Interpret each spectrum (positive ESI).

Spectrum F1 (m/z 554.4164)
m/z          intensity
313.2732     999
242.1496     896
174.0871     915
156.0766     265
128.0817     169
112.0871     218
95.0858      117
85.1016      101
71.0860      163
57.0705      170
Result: Fragments with one fitting formula: 174.0871 C6H12N3O3+, 156.0766 C6H10N3O2+, 128.0817 C5H10N3O+, 112.0871 C5H10N3+, 95.0858 C7H11+, 85.1016 C6H13+, 71.0860 C5H11+, 57.0705 C4H9+. No formula scored well. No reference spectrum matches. RT = 6.4 min

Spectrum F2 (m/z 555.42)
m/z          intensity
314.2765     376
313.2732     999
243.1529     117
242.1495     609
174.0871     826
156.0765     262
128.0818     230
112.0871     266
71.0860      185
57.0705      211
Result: Fragments with one fitting formula: 174.0871 C6H12N3O3+, 156.0765 C6H10N3O2+, 128.0818 C5H10N3O+, 112.0871 C5H10N3+, 71.0860 C5H11+, 57.0705 C4H9+. No formula scored well. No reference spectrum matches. RT = 6.4 min

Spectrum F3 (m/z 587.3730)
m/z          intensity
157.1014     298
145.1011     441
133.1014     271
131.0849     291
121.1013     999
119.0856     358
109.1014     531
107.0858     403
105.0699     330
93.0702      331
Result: Fragments with one fitting formula: 157.1014 C12H13+, 145.1011 C11H13+, 119.0856 C9H11+, 109.1014 C8H13+, 107.0858 C8H11+, 105.0699 C8H9+, 93.0702 C7H9+. No formula scored well. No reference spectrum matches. RT = 6.5 min

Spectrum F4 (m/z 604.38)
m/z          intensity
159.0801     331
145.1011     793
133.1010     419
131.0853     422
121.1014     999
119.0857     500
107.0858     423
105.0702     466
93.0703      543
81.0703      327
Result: Fragments with one fitting formula: 145.1011 C11H13+, 131.0853 C10H11+, 119.0857 C9H11+, 107.0858 C8H11+, 105.0702 C8H9+, 93.0703 C7H9+, 81.0703 C6H9+. No formula scored well. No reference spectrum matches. RT = 6.5 min

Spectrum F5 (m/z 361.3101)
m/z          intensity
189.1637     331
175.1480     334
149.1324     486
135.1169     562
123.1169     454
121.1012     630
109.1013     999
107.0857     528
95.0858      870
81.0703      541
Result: Fragments with one fitting formula: 149.1324 C11H17+, 123.1169 C9H15+, 109.1013 C8H13+, 107.0857 C8H11+, 95.0858 C7H11+, 81.0703 C6H9+. No formula scored well. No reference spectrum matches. RT = 6.5 min

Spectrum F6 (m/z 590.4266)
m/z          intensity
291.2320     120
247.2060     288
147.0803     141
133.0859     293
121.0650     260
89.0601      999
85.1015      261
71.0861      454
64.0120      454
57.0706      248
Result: Fragments with one fitting formula: 121.0650 C8H9O+, 89.0601 C4H9O2+, 85.1015 C6H13+, 71.0861 C5H11+, 57.0706 C4H9+. Commonly read as 89.0601 (polyethylene glycol unit), though other structures fit. No formula scored well. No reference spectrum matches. RT = 6.5 min

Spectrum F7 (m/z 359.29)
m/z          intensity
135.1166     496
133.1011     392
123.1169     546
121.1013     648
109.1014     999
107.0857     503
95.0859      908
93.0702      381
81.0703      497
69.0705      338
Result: Fragments with one fitting formula: 123.1169 C9H15+, 109.1014 C8H13+, 107.0857 C8H11+, 95.0859 C7H11+, 93.0702 C7H9+, 81.0703 C6H9+, 69.0705 C5H9+. No formula scored well. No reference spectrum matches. RT = 6.5 min

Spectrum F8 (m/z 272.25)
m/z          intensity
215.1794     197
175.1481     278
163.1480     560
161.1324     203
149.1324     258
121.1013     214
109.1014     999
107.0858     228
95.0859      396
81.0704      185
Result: No formula scored well. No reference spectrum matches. RT = 6.5 min

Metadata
Organism or sample type: Euphorbiaceae
Instrument: Q-Exactive Plus
Preparation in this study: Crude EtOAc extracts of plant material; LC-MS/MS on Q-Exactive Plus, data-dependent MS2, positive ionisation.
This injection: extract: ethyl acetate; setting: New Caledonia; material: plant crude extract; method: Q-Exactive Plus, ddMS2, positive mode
Study: New Caledonian Euphorbiaceae part2
